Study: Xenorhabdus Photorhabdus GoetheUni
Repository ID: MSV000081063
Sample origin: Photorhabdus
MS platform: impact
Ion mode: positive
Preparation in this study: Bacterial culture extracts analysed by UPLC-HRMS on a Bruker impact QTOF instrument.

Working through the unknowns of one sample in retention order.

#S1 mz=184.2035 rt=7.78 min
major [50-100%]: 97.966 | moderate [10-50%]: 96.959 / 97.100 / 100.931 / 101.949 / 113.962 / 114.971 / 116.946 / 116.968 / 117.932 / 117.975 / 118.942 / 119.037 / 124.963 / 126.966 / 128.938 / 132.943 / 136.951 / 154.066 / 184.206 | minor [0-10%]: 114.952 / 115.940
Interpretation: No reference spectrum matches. Formula: undetermined. Low-mass fragments fit 97.100 C7H13+.

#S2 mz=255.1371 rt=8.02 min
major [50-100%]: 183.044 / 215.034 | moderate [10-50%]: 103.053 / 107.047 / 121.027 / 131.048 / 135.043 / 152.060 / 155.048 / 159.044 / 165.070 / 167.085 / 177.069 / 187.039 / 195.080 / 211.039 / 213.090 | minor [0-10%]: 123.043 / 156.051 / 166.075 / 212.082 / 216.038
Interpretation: C17H19O2+; most likely C17H18O2 as [M+H]+. No structure assigned. Confidence 0.77.
Peak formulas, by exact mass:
  m/z 213.090 C14H13O2+ loss of C3H6
  m/z 195.080 C14H11O+ loss of C3H8O
  m/z 183.044 C12H7O2+ loss of C5H12
  m/z 177.069 C14H9+ loss of C3H10O2
  m/z 167.085 C13H11+ loss of C4H8O2
  m/z 159.044 C10H7O2+ loss of C7H12
  m/z 155.048 C11H7O+
  m/z 135.043 C8H7O2+
  m/z 131.048 C9H7O+
  m/z 123.043 C7H7O2+
  m/z 121.027 C7H5O2+
  m/z 107.047 C7H7O+
  m/z 103.053 C8H7+
Structure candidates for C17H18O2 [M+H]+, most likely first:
  Benvitimod, CC(C)c1c(O)cc(C=Cc2ccccc2)cc1O (0.11)
  none of these (0.89)

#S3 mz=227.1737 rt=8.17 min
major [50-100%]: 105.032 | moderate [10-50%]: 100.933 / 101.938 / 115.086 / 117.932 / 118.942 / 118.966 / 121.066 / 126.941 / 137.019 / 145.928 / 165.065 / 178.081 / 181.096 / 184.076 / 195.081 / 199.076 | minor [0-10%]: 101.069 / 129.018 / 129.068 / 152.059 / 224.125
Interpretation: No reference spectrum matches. Formula: undetermined. Low-mass fragments fit 115.086 C5H11N2O+, 101.069 C4H9N2O+.

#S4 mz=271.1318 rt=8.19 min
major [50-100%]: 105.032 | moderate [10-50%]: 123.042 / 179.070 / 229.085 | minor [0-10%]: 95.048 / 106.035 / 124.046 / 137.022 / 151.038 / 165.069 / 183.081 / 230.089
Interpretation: Ion formula probably C15H20NaO3+. Confidence 0.51.
Peak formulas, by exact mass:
  m/z 179.070 C10H11O3+ loss of C5H9Na
  m/z 137.022 C7H5O3+
  m/z 123.042 C7H7O2+

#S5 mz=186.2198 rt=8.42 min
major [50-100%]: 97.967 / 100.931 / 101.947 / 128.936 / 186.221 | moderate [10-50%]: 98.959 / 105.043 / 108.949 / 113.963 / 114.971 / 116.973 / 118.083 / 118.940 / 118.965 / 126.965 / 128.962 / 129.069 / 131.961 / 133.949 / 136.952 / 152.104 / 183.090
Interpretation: Ion formula probably C12H28N+. This scan alone may not settle the call. Some main peaks are unassigned, so the spectrum may be mixed.

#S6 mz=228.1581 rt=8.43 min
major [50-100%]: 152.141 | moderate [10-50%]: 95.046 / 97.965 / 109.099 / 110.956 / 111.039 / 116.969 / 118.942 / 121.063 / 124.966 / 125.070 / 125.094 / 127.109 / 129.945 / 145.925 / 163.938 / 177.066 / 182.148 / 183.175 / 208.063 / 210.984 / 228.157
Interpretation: Ion formula probably C12H22NO3+. Some main peaks are unassigned, so the spectrum may be mixed.

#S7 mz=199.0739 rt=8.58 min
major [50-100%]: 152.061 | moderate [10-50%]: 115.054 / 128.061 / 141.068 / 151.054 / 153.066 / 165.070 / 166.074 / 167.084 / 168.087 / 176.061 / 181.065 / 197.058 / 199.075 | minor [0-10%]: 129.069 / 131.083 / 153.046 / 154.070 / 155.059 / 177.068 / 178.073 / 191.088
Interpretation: Ion formula probably C13H11O2+. This scan alone may not settle the call. Confidence 0.85.
Peak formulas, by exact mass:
  m/z 199.075 C13H11O2+ precursor
  m/z 181.065 C13H9O+ loss of H2O
  m/z 151.054 C12H7+ loss of CH4O2
  m/z 141.068 C11H9+ loss of C2H2O2
  m/z 129.069 C10H9+ loss of C3H2O2
  m/z 115.054 C9H7+ loss of C4H4O2

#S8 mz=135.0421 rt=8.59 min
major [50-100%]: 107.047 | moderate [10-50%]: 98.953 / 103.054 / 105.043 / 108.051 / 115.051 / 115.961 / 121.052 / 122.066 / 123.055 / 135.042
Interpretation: Ion formula probably C8H7O2+. Possibly formed in the source. Some main peaks are unassigned, so the spectrum may be mixed.

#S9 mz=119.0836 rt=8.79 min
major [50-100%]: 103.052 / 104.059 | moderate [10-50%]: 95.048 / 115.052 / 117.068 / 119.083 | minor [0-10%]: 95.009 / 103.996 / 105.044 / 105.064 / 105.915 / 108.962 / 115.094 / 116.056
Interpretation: Ion formula probably C9H11+. Some main peaks are unassigned, so the spectrum may be mixed.

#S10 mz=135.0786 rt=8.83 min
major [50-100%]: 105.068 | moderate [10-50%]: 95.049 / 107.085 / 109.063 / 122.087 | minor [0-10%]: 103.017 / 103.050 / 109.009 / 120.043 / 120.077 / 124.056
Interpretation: Ion formula probably C9H11O+. Confidence 0.81.
Peak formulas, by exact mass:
  m/z 109.063 C7H9O+ loss of C2H2
  m/z 107.085 C8H11+ loss of CO
  m/z 105.068 C8H9+ loss of CH2O
  m/z 95.049 C6H7O+ loss of C3H4

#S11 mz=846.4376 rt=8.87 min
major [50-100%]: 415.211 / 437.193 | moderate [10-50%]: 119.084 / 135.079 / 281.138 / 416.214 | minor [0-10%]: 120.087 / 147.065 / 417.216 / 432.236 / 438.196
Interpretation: Ion formula probably C48H64NO12+. Another ion of the same compound would help confirm this. Confidence 0.72.
Peak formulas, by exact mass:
  m/z 135.079 C9H11O+
  m/z 119.084 C9H11+

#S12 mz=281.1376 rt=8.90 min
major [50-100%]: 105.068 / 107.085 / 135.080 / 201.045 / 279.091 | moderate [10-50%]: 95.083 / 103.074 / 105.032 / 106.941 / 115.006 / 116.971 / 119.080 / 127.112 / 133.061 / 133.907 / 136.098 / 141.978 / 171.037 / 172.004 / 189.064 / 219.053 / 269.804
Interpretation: Ion formula probably C15H21O5+. Some main peaks are unassigned, so the spectrum may be mixed.

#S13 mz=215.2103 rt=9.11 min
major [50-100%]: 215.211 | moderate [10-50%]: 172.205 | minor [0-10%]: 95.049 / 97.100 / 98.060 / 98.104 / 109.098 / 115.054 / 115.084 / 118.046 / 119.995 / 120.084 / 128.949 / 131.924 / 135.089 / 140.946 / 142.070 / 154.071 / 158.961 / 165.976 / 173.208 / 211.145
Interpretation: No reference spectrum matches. Formula: undetermined. Mass differences fit HNCO to 172.205. Low-mass fragments fit 172.205 C11H26N+, 115.084 C5H11N2O+, 97.100 C7H13+.

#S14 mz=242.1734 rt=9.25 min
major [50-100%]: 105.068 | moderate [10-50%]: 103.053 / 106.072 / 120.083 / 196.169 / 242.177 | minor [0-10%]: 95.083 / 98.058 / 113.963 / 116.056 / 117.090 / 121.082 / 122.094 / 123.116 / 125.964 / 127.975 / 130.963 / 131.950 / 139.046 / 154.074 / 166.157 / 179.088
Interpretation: Ion formula probably C13H24NO3+. Confidence 0.80.
Peak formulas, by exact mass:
  m/z 196.169 C12H22NO+ loss of CH2O2
  m/z 166.157 C11H20N+ loss of C2H4O3
  m/z 123.116 C9H15+
  m/z 122.094 C8H12N+
  m/z 105.068 C8H9+
  m/z 103.053 C8H7+
  m/z 98.058 C5H8NO+
  m/z 95.083 C7H11+

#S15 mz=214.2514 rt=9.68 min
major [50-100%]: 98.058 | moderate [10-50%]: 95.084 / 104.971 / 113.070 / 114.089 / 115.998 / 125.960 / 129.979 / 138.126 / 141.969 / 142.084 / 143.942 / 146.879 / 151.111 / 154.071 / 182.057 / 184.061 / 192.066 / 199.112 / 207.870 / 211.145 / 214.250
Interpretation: Ion formula probably C14H32N+. Some main peaks are unassigned, so the spectrum may be mixed.
